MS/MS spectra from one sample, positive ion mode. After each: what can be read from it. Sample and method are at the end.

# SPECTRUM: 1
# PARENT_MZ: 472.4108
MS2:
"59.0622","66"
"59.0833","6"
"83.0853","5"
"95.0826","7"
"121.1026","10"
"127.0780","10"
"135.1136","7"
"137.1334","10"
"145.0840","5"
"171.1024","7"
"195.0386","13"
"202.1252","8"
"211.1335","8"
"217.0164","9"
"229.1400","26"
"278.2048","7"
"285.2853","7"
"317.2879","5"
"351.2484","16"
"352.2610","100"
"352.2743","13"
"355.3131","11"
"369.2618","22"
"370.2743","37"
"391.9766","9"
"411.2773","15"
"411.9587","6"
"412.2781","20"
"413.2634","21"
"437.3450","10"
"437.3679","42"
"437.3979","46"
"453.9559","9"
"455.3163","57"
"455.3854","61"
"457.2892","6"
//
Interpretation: Mass differences fit NH3 to 455.3854. Low-mass fragments fit 171.1024 C9H15O3+, 137.1334 C10H17+, 83.0853 C6H11+. No confident formula. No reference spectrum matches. It comes off at 4.3 min.

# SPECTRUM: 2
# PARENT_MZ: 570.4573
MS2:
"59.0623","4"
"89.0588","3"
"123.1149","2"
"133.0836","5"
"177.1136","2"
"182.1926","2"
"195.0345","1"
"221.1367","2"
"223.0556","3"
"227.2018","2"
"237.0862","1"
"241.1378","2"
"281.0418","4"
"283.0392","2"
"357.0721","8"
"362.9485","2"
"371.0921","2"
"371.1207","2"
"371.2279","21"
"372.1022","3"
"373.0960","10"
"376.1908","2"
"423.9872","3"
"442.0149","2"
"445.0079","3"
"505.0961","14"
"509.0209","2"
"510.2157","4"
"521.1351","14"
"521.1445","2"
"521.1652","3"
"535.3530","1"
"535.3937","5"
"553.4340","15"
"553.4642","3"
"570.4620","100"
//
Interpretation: Mass differences fit NH3 to 553.4340. Low-mass fragments fit 89.0588 C4H9O2+. No confident formula. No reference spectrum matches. It comes off at 4.4 min.

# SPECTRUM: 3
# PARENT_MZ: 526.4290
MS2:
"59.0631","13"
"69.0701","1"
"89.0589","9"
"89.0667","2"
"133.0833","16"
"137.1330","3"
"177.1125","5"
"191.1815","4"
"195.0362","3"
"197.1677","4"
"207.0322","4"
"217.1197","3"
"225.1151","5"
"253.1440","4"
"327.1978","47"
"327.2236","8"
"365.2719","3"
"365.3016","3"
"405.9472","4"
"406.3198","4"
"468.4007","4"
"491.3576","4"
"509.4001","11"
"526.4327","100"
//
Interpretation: Ion formula probably C27H60NO8+. This spectrum alone may not be enough to confirm it. It comes off at 4.8 min.

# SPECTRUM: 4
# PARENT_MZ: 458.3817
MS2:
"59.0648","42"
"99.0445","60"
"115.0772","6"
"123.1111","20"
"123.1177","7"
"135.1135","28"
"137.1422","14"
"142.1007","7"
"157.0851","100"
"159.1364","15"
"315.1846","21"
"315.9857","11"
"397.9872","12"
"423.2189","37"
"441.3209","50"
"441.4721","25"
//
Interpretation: Low-mass fragments fit 123.1177 C9H15+, 99.0445 C5H7O2+. No confident formula. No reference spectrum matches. It comes off at 4.8 min.

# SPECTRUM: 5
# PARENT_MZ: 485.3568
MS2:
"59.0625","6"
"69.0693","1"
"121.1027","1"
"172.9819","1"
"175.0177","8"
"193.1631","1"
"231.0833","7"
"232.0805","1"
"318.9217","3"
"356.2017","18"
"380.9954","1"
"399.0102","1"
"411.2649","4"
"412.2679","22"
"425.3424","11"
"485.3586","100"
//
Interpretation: Ion formula probably C29H50NaO4+. Another ion of the same compound would help confirm this. It comes off at 5.0 min.

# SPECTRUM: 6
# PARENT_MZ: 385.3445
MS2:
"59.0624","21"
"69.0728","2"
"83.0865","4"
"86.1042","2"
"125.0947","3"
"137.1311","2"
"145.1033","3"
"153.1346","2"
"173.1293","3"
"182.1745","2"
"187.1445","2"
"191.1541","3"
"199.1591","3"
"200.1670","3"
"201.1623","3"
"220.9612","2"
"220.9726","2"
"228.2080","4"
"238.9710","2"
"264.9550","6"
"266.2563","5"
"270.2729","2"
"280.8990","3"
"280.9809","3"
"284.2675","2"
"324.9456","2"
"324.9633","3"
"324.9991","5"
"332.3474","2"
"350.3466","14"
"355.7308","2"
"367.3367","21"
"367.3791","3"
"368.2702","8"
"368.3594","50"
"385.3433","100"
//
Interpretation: Mass differences fit H2O to 367.3367. Low-mass fragments fit 83.0865 C6H11+. No confident formula. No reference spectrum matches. It comes off at 5.1 min.

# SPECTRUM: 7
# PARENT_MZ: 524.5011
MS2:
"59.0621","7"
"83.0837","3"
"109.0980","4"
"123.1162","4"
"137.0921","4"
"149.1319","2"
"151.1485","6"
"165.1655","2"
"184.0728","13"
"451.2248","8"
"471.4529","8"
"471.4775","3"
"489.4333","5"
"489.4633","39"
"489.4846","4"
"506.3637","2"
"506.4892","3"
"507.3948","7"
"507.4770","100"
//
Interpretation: Mass differences fit NH3 to 507.4770, H2O + NH3 to 489.4633. Low-mass fragments fit 151.1485 C11H19+. No confident formula. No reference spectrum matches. It comes off at 5.2 min.

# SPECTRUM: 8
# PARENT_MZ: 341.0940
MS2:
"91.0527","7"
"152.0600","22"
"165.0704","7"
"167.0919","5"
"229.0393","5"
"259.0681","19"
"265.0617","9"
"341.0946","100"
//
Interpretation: No confident formula. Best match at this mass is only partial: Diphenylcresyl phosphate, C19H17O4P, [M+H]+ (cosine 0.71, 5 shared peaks). It comes off at 5.3 min.

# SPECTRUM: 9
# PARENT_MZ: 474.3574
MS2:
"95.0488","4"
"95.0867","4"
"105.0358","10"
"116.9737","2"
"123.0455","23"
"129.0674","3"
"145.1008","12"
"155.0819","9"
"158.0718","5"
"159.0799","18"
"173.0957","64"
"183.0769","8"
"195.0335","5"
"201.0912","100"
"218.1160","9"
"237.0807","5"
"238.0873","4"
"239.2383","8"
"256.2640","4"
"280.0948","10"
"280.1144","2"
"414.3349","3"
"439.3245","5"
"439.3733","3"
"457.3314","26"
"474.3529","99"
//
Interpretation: Mass differences fit NH3 to 457.3314. Low-mass fragments fit 145.1008 C11H13+. No confident formula. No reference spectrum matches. It comes off at 5.3 min.

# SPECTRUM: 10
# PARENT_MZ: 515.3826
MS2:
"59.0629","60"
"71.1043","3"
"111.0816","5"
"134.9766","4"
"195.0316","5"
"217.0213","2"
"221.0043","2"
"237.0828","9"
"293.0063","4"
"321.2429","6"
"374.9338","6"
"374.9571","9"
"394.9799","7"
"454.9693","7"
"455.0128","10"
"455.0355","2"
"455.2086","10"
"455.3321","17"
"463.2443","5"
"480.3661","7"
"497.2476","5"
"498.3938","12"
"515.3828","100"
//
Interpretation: Ion formula C31H51N2O4+; adduct and structure open. Another ion of the same compound would help confirm this. It comes off at 5.3 min.

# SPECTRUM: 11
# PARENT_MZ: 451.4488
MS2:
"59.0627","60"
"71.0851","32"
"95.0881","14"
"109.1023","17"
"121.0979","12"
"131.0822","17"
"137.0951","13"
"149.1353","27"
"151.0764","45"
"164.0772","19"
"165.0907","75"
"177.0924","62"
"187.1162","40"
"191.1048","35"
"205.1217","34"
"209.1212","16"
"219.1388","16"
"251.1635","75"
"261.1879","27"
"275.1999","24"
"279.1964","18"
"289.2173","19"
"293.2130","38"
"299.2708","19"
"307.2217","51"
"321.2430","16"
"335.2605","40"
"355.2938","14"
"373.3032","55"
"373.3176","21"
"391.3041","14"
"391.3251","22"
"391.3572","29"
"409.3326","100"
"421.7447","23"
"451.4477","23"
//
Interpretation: Low-mass fragments fit 151.0764 C9H11O2+, 71.0851 C5H11+. No confident formula. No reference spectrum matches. It comes off at 5.6 min.

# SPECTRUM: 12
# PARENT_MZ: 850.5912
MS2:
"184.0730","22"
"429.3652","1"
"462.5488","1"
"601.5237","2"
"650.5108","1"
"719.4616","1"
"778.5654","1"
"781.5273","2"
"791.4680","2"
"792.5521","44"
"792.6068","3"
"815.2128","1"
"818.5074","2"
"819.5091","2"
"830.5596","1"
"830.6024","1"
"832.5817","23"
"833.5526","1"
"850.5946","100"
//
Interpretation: Probably PC 40:6;O, C48H84NO9P, as [M+H]+. Estimated probability 0.78. It comes off at 5.7 min.
Assigned peaks: 184.0730: C5H15NO4P+; 792.5521: C45H79NO8P+ loss of C3H6O; 832.5817: C48H83NO8P+ loss of H2O; 850.5946: C48H85NO9P+ (precursor)

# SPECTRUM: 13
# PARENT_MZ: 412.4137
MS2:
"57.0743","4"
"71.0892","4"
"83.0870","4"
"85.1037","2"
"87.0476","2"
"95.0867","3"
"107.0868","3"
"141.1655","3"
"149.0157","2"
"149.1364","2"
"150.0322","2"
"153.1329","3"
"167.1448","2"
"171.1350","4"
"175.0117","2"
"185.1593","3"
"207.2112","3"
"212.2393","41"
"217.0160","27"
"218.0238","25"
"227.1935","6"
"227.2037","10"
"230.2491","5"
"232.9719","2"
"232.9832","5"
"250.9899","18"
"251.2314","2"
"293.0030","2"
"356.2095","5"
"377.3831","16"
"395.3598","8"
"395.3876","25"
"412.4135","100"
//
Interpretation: Ion formula C26H54NO2+; adduct and structure open. It comes off at 5.7 min.

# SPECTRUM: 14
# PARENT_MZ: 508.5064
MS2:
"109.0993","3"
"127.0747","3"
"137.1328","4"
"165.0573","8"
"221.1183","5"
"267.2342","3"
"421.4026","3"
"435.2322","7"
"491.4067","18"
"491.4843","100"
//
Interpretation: Ion formula probably C33H66NO2+. Estimated probability 0.76. It comes off at 7.4 min.
Assigned peaks: 137.1328: C10H17+; 491.4843: C33H63O2+ loss of NH3

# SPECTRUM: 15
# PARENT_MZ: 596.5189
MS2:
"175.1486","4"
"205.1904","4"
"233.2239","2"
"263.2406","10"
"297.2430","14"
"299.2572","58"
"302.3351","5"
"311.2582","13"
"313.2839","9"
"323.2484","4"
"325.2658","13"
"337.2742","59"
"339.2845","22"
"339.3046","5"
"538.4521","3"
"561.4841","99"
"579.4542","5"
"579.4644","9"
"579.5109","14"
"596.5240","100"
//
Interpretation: Ion formula probably C36H70NO5+. A better scan would help confirm this. It comes off at 7.4 min.

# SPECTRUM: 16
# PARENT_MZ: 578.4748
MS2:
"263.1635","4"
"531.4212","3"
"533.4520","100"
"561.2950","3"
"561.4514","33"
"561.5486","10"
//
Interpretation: Ion formula probably C35H64NO5+. This spectrum alone may not be enough to confirm it. It comes off at 7.5 min.

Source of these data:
Species: Mus musculus
This injection: method: positive ion mode; genotype: db/db diabetic; health: diabetic; material: Plasma
Project: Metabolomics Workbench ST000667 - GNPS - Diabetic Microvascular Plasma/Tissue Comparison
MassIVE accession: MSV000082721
